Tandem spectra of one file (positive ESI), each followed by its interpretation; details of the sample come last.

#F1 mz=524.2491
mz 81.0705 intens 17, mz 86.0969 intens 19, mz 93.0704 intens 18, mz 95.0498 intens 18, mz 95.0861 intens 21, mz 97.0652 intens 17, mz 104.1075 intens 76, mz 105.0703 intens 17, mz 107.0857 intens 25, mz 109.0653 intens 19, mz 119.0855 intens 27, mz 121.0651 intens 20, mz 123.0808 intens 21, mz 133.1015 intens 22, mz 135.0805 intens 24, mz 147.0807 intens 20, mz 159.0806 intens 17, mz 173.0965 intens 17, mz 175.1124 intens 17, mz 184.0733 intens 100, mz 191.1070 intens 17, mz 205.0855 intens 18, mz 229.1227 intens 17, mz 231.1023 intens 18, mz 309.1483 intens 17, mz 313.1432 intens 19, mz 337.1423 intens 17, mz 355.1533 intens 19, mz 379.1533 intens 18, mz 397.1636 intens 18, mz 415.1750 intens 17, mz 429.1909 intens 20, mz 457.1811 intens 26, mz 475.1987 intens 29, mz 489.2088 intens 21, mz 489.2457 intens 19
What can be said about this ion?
Formula candidates: C26H38NO10+ (score 0.68, explains 82%). Assuming C26H38NO10+: assigned ions: 475.1987 C25H31O9+, 429.1909 C24H29O7+, 415.1750 C23H27O7+, 313.1432 C19H21O4+, 231.1023 C14H15O3+, 229.1227 C15H17O2+, 191.1070 C12H15O2+, 175.1124 C12H15O+, 173.0965 C12H13O+, 159.0806 C11H11O+, 147.0807 C10H11O+, 135.0805 C9H11O+, 133.1015 C10H13+, 123.0808 C8H11O+, 121.0651 C8H9O+, 119.0855 C9H11+, 109.0653 C7H9O+, 107.0857 C8H11+, 105.0703 C8H9+, 97.0652 C6H9O+, 95.0861 C7H11+, 95.0498 C6H7O+, 93.0704 C7H9+, 81.0705 C6H9+. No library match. tR 8.4 min.

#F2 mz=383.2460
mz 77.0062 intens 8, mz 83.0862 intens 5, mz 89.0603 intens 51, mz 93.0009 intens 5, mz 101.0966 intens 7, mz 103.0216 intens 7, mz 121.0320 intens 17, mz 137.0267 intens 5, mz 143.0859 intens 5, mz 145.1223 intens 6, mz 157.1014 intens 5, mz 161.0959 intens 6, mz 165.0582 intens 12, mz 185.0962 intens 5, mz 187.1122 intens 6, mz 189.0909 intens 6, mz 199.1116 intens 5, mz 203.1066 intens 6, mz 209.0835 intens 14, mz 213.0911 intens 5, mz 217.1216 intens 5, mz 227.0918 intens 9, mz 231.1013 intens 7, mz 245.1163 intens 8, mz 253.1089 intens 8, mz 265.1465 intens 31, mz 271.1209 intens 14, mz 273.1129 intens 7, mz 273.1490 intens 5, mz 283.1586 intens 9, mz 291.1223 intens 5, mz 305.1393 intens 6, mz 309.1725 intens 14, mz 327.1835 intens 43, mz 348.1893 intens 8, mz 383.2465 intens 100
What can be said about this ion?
Ion formula probably C18H39O6S+. tR 8.5 min.
Fragment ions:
m/z 77.0062 C2H5OS+
m/z 83.0862 C6H11+
m/z 89.0603 C4H9O2+
m/z 93.0009 C2H5O2S+
m/z 101.0966 C6H13O+
m/z 103.0216 C4H7OS+
m/z 121.0320 C4H9O2S+
m/z 137.0267 C4H9O3S+
m/z 143.0859 C11H11+
m/z 145.1223 C8H17O2+
m/z 157.1014 C12H13+
m/z 161.0959 C11H13O+
m/z 165.0582 C6H13O3S+
m/z 187.1122 C13H15O+ (C5H24O5S lost)
m/z 271.1209 C10H23O6S+ (C8H16 lost)
m/z 283.1586 C12H27O5S+ (C6H12O lost)
m/z 327.1835 C14H31O6S+ (C4H8 lost)
m/z 383.2465 precursor

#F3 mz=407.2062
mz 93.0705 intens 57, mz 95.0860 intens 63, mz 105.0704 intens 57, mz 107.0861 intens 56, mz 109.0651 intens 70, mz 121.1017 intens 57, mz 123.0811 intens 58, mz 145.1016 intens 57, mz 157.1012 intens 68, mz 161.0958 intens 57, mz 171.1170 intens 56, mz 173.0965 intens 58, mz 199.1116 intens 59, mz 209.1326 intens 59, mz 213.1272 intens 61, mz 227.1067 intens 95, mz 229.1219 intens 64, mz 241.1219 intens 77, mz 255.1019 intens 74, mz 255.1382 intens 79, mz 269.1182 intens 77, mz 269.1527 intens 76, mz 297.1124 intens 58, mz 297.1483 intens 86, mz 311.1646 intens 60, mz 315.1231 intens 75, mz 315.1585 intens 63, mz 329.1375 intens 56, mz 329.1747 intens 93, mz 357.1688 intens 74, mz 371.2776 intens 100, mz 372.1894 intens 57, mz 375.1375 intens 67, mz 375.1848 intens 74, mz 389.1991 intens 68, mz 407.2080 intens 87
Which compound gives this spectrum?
C22H31O7+; most likely C22H30O7 as [M+H]+. No structure assigned. tR 8.5 min.
Fragment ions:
m/z 93.0705 C7H9+
m/z 95.0860 C7H11+
m/z 105.0704 C8H9+
m/z 107.0861 C8H11+
m/z 109.0651 C7H9O+
m/z 121.1017 C9H13+
m/z 123.0811 C8H11O+
m/z 145.1016 C11H13+
m/z 157.1012 C12H13+
m/z 161.0958 C11H13O+
m/z 171.1170 C13H15+
m/z 173.0965 C12H13O+
m/z 199.1116 C14H15O+
m/z 209.1326 C16H17+ (C6H14O7 lost)
m/z 213.1272 C15H17O+ (C7H14O6 lost)
m/z 227.1067 C15H15O2+ (C7H16O5 lost)
m/z 255.1382 C17H19O2+ (C5H12O5 lost)
m/z 297.1483 C19H21O3+ (C3H10O4 lost)
m/z 311.1646 C20H23O3+ (C2H8O4 lost)
m/z 329.1747 C20H25O4+ (C2H6O3 lost)
m/z 407.2080 precursor

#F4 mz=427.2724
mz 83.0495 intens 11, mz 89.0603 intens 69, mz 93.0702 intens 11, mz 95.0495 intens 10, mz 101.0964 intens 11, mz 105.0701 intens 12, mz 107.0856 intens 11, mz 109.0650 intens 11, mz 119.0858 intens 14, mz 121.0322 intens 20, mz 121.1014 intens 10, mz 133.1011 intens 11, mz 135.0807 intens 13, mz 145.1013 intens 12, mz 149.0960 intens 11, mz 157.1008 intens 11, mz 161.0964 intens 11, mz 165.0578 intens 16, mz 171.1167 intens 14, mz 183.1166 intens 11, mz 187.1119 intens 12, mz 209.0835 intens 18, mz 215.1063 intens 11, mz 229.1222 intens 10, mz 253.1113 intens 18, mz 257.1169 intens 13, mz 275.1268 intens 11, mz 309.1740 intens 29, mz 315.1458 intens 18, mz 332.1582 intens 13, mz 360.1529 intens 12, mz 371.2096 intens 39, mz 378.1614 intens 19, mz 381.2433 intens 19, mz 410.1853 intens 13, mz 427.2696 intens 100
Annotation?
Small ions: 171.1167 C13H15+, 145.1013 C11H13+, 135.0807 C9H11O+, 133.1011 C10H13+, 121.1014 C9H13+, 119.0858 C9H11+, 109.0650 C7H9O+, 107.0856 C8H11+, 105.0701 C8H9+, 101.0964 C6H13O+, 95.0495 C6H7O+, 93.0702 C7H9+, 89.0603 C4H9O2+, 83.0495 C5H7O+. Commonly read as 89.0603 (polyethylene glycol unit), though other structures fit. Formula: undetermined. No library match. tR 8.6 min.

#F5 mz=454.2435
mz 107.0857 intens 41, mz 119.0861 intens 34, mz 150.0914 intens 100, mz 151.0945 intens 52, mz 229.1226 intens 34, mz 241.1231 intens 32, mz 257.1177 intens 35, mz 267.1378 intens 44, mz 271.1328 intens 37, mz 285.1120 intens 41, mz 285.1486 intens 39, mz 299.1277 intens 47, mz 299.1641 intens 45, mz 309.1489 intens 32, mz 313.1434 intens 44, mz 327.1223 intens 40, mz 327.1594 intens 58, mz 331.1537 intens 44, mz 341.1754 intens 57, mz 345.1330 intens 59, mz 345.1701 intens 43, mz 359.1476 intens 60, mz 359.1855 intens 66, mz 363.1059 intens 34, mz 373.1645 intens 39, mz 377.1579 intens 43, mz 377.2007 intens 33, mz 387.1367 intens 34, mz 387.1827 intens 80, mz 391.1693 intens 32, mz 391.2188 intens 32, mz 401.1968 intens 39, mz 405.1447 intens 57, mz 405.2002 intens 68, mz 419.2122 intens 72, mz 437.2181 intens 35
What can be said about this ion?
The ion is C23H36NO8+. tR 8.6 min.

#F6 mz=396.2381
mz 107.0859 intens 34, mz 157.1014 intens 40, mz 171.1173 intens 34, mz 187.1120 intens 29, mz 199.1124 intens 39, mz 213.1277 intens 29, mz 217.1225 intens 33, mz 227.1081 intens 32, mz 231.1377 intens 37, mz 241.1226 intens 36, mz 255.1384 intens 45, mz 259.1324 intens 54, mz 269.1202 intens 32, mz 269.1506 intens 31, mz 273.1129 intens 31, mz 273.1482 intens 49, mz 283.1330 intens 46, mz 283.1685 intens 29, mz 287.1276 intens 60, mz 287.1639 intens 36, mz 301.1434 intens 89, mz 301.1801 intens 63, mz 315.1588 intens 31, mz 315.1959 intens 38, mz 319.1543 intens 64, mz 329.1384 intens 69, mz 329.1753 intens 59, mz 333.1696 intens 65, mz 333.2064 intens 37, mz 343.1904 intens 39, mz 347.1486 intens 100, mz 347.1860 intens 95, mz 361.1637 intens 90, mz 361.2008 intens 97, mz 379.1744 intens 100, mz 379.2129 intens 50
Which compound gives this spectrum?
C21H34NO6+; most likely C21H30O6 as [M+NH4]+. No structure assigned. tR 8.6 min.
Fragment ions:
m/z 107.0859 C8H11+
m/z 157.1014 C12H13+
m/z 171.1173 C13H15+
m/z 187.1120 C13H15O+
m/z 199.1124 C14H15O+ (C7H19NO5 lost)
m/z 213.1277 C15H17O+ (C6H17NO5 lost)
m/z 217.1225 C14H17O2+ (C7H17NO4 lost)
m/z 231.1377 C15H19O2+ (C6H15NO4 lost)
m/z 283.1330 C18H19O3+ (C3H15NO3 lost)
m/z 287.1639 C18H23O3+ (C3H11NO3 lost)
m/z 301.1434 C18H21O4+ (C3H13NO2 lost)
m/z 301.1801 C19H25O3+ (C2H9NO3 lost)
m/z 315.1588 C19H23O4+ (C2H11NO2 lost)
m/z 315.1959 C20H27O3+ (CH7NO3 lost)
m/z 319.1543 C18H23O5+ (C3H11NO lost)
m/z 329.1753 C20H25O4+ (CH9NO2 lost)
m/z 333.1696 C19H25O5+ (C2H9NO lost)
m/z 333.2064 C20H29O4+ (CH5NO2 lost)
m/z 343.1904 C21H27O4+ (2 H2O + NH3 lost)
m/z 347.1860 C20H27O5+ (CH7NO lost)
m/z 361.2008 C21H29O5+ (H2O + NH3 lost)
m/z 379.2129 C21H31O6+ (NH3 lost)

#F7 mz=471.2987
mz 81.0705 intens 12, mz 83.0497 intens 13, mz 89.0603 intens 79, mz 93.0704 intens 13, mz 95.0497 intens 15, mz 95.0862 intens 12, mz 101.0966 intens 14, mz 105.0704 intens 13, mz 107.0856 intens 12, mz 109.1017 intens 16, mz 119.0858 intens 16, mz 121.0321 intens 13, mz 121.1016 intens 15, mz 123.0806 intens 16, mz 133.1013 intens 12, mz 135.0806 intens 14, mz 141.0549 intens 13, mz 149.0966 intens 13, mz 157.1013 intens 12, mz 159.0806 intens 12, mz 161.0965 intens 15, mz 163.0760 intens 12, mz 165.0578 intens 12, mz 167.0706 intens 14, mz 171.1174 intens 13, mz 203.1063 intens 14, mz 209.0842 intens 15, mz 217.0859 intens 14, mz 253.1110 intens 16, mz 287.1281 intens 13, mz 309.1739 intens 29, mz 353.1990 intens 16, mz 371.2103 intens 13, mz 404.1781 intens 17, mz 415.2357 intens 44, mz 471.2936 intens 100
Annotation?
Small ions: 171.1174 C13H15+, 157.1013 C12H13+, 149.0966 C10H13O+, 141.0549 C7H9O3+, 135.0806 C9H11O+, 133.1013 C10H13+, 123.0806 C8H11O+, 121.1016 C9H13+, 119.0858 C9H11+, 109.1017 C8H13+, 107.0856 C8H11+, 105.0704 C8H9+, 101.0966 C6H13O+, 95.0862 C7H11+, 95.0497 C6H7O+, 93.0704 C7H9+, 89.0603 C4H9O2+, 83.0497 C5H7O+, 81.0705 C6H9+. Commonly read as 89.0603 (polyethylene glycol unit), though other structures fit. Formula: undetermined. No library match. tR 8.6 min.

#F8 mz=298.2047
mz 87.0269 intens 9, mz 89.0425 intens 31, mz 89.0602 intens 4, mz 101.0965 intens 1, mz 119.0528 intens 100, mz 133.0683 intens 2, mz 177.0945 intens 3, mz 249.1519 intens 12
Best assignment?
Ion formula probably C13H32NO4S+. tR 8.6 min.
Fragment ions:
m/z 87.0269 C4H7S+
m/z 89.0425 C4H9S+
m/z 119.0528 C5H11OS+ (C8H21NO3 lost)
m/z 249.1519 C12H25O3S+ (CH7NO lost)

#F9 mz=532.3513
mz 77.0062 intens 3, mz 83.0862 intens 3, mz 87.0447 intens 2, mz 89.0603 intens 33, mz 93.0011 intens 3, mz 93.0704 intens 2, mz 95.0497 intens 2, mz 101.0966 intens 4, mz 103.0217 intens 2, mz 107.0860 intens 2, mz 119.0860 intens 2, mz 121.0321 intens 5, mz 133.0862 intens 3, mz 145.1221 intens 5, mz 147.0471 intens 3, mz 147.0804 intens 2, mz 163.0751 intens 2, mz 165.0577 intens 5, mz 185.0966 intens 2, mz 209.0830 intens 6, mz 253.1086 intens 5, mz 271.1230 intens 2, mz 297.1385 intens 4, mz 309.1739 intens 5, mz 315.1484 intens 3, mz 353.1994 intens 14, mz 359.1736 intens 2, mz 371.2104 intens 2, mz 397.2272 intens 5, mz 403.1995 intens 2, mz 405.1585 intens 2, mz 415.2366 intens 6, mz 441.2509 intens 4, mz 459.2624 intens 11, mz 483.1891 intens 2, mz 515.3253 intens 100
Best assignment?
Ion formula probably C24H54NO9S+. tR 8.7 min.
Fragment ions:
m/z 89.0603 C4H9O2+
m/z 101.0966 C6H13O+
m/z 121.0321 C4H9O2S+
m/z 145.1221 C8H17O2+
m/z 253.1086 C13H17O5+
m/z 415.2366 C18H39O8S+ (C6H15NO lost)
m/z 459.2624 C20H43O9S+ (C4H11N lost)
m/z 515.3253 C24H51O9S+ (NH3 lost)

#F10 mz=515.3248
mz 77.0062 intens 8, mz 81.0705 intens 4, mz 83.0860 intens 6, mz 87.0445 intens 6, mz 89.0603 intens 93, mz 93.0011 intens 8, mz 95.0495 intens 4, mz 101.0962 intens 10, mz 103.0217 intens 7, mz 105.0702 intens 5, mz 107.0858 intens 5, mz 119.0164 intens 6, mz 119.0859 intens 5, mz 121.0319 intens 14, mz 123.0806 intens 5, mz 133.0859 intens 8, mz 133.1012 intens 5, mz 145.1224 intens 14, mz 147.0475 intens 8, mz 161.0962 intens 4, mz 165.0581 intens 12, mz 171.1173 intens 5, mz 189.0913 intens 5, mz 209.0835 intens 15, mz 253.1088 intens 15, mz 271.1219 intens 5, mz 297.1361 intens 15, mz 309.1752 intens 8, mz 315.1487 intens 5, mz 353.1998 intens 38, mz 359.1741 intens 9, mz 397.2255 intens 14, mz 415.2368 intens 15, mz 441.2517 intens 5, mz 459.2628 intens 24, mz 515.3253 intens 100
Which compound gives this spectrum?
Ion formula probably C24H51O9S+. tR 8.7 min.
Fragment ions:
m/z 77.0062 C2H5OS+
m/z 81.0705 C6H9+
m/z 83.0860 C6H11+
m/z 87.0445 C4H7O2+
m/z 89.0603 C4H9O2+
m/z 93.0011 C2H5O2S+
m/z 95.0495 C6H7O+
m/z 101.0962 C6H13O+
m/z 103.0217 C4H7OS+
m/z 105.0702 C8H9+
m/z 107.0858 C8H11+
m/z 119.0164 C4H7O2S+
m/z 119.0859 C9H11+
m/z 121.0319 C4H9O2S+
m/z 123.0806 C8H11O+
m/z 133.0859 C6H13O3+
m/z 133.1012 C10H13+
m/z 145.1224 C8H17O2+
m/z 147.0475 C6H11O2S+
m/z 161.0962 C11H13O+
m/z 165.0581 C6H13O3S+
m/z 171.1173 C13H15+
m/z 189.0913 C12H13O2+
m/z 271.1219 C10H23O6S+
m/z 315.1487 C12H27O7S+
m/z 353.1998 C16H33O6S+ (C8H18O3 lost)
m/z 359.1741 C14H31O8S+ (C10H20O lost)
m/z 397.2255 C18H37O7S+ (C6H14O2 lost)
m/z 415.2368 C18H39O8S+ (C6H12O lost)
m/z 441.2517 C20H41O8S+ (C4H10O lost)
m/z 459.2628 C20H43O9S+ (C4H8 lost)
m/z 515.3253 precursor

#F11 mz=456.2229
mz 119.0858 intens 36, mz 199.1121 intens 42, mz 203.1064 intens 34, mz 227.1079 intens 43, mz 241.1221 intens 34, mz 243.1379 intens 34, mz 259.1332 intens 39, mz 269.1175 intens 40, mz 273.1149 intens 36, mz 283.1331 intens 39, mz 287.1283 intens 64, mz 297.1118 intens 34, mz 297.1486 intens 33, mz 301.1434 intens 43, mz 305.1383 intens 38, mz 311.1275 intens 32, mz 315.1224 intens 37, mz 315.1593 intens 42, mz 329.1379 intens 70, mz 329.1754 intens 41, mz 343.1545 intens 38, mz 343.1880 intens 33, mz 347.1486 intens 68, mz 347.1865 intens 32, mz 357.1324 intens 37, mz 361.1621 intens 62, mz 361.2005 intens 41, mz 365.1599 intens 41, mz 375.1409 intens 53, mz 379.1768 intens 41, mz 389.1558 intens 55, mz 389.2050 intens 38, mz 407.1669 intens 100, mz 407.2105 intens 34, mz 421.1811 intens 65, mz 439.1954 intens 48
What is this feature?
The ion is C22H34NO9+. tR 8.7 min.

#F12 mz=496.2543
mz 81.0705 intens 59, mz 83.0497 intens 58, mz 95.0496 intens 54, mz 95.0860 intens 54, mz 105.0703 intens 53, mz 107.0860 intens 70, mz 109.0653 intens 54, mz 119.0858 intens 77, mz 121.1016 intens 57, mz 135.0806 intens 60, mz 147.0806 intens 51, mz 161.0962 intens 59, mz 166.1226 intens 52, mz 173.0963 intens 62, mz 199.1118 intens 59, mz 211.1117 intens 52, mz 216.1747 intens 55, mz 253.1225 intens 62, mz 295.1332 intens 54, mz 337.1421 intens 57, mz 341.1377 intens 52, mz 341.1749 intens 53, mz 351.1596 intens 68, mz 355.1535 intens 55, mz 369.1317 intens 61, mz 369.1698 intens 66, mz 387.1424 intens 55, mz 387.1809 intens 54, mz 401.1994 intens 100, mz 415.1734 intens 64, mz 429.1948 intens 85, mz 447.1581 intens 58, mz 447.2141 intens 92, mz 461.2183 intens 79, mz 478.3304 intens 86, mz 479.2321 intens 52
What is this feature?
The ion is C25H38NO9+. tR 8.7 min.
Fragment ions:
m/z 81.0705 C6H9+
m/z 83.0497 C5H7O+
m/z 95.0496 C6H7O+
m/z 95.0860 C7H11+
m/z 105.0703 C8H9+
m/z 107.0860 C8H11+
m/z 109.0653 C7H9O+
m/z 119.0858 C9H11+
m/z 121.1016 C9H13+
m/z 135.0806 C9H11O+
m/z 147.0806 C10H11O+
m/z 161.0962 C11H13O+
m/z 166.1226 C10H16NO+
m/z 173.0963 C12H13O+
m/z 199.1118 C14H15O+
m/z 211.1117 C15H15O+
m/z 216.1747 C15H22N+
m/z 253.1225 C17H17O2+
m/z 351.1596 C22H23O4+ (C3H15NO5 lost)
m/z 369.1698 C22H25O5+ (C3H13NO4 lost)
m/z 387.1809 C22H27O6+ (C3H11NO3 lost)
m/z 461.2183 C25H33O8+ (H2O + NH3 lost)

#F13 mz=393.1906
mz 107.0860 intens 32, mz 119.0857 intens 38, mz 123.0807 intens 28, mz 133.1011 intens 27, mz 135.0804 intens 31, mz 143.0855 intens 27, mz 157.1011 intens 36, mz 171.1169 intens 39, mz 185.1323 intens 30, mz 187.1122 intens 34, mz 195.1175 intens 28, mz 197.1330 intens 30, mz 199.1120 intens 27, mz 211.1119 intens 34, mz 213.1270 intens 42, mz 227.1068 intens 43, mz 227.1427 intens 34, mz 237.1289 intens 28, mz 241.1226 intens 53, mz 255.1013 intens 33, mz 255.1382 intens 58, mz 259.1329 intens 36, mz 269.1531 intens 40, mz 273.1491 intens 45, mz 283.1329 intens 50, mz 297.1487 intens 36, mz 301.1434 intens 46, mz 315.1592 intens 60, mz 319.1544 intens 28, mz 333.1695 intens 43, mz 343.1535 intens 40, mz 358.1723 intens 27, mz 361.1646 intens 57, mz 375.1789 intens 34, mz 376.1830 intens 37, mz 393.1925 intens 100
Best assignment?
C21H29O7+; most likely C21H28O7 as [M+H]+. No structure assigned. tR 8.7 min.
Fragment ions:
m/z 107.0860 C8H11+
m/z 119.0857 C9H11+
m/z 123.0807 C8H11O+
m/z 133.1011 C10H13+
m/z 135.0804 C9H11O+
m/z 143.0855 C11H11+
m/z 157.1011 C12H13+
m/z 171.1169 C13H15+
m/z 185.1323 C14H17+
m/z 187.1122 C13H15O+
m/z 195.1175 C15H15+ (C6H14O7 lost)
m/z 197.1330 C15H17+ (C6H12O7 lost)
m/z 199.1120 C14H15O+ (C7H14O6 lost)
m/z 211.1119 C15H15O+ (C6H14O6 lost)
m/z 213.1270 C15H17O+ (C6H12O6 lost)
m/z 227.1068 C15H15O2+ (C6H14O5 lost)
m/z 241.1226 C16H17O2+ (C5H12O5 lost)
m/z 255.1382 C17H19O2+ (C4H10O5 lost)
m/z 259.1329 C16H19O3+ (C5H10O4 lost)
m/z 273.1491 C17H21O3+ (C4H8O4 lost)
m/z 283.1329 C18H19O3+ (C3H10O4 lost)
m/z 297.1487 C19H21O3+ (C2H8O4 lost)
m/z 301.1434 C18H21O4+ (C3H8O3 lost)
m/z 315.1592 C19H23O4+ (C2H6O3 lost)
m/z 319.1544 C18H23O5+ (C3H6O2 lost)
m/z 333.1695 C19H25O5+ (C2H4O2 lost)
m/z 361.1646 C20H25O6+ (CH4O lost)
m/z 393.1925 precursor

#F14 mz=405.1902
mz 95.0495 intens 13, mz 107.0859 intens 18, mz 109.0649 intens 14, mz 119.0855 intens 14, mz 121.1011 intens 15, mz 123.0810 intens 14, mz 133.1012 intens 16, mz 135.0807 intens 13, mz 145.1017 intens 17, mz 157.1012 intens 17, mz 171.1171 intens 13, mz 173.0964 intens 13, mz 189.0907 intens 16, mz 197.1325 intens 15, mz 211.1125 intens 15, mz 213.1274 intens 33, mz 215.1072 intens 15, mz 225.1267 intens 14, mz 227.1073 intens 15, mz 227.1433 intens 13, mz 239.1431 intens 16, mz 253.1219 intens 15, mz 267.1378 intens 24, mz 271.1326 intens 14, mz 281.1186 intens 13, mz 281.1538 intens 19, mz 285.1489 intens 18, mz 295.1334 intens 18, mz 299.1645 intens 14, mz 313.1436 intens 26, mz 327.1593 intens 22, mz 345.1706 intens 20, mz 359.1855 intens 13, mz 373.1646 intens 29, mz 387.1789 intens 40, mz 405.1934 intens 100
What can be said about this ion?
C22H29O7+; most likely C22H28O7 as [M+H]+. No structure assigned. tR 8.7 min.
Candidates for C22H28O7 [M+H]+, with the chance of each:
COC(=O)C1CC(OC)C(=O)C2C1(C)CCC1C(=O)OC(c3ccoc3)CC12C 0.19
other 0.81
Fragment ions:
m/z 95.0495 C6H7O+
m/z 107.0859 C8H11+
m/z 109.0649 C7H9O+
m/z 119.0855 C9H11+
m/z 121.1011 C9H13+
m/z 123.0810 C8H11O+
m/z 133.1012 C10H13+
m/z 135.0807 C9H11O+
m/z 145.1017 C11H13+
m/z 157.1012 C12H13+
m/z 171.1171 C13H15+
m/z 173.0964 C12H13O+
m/z 189.0907 C12H13O2+
m/z 197.1325 C15H17+
m/z 211.1125 C15H15O+ (C7H14O6 lost)
m/z 213.1274 C15H17O+ (C7H12O6 lost)
m/z 215.1072 C14H15O2+ (C8H14O5 lost)
m/z 227.1073 C15H15O2+ (C7H14O5 lost)
m/z 227.1433 C16H19O+ (C6H10O6 lost)
m/z 239.1431 C17H19O+ (C5H10O6 lost)
m/z 267.1378 C18H19O2+ (C4H10O5 lost)
m/z 281.1538 C19H21O2+ (C3H8O5 lost)
m/z 285.1489 C18H21O3+ (C4H8O4 lost)
m/z 295.1334 C19H19O3+ (C3H10O4 lost)
m/z 299.1645 C19H23O3+ (C3H6O4 lost)
m/z 313.1436 C19H21O4+ (C3H8O3 lost)
m/z 327.1593 C20H23O4+ (C2H6O3 lost)
m/z 345.1706 C20H25O5+ (C2H4O2 lost)
m/z 359.1855 C21H27O5+ (CH2O2 lost)
m/z 373.1646 C21H25O6+ (CH4O lost)
m/z 405.1934 precursor

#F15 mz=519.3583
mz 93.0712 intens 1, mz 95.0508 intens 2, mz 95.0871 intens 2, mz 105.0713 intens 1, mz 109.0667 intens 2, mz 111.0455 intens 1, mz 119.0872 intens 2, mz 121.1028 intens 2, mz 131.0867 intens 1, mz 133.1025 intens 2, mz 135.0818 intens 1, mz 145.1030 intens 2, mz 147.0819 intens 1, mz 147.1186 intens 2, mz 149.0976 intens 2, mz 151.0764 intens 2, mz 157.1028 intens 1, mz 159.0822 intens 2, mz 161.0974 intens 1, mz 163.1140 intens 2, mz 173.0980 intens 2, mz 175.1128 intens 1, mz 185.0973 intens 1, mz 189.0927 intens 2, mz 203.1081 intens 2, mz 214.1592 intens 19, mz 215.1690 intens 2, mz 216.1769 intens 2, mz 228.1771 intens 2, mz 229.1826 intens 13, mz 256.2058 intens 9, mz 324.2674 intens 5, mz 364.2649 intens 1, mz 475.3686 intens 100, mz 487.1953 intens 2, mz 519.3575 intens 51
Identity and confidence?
C33H47N2O3+; most likely C33H46N2O3 as [M+H]+. No structure assigned. tR 8.8 min.
Fragment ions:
m/z 214.1592 C15H20N+
m/z 229.1826 C16H23N+•
m/z 256.2058 C18H26N+
m/z 475.3686 C32H47N2O+ (CO2 lost)
m/z 519.3575 precursor

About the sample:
Source given for the study: environmental samples
MS platform: Q Exactive
Setting: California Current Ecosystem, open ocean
Extract: solid-phase extraction, PPL cartridge
Material: seawater dissolved organic matter
Project: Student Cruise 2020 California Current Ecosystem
Tags: DOM, Ocean, CCE
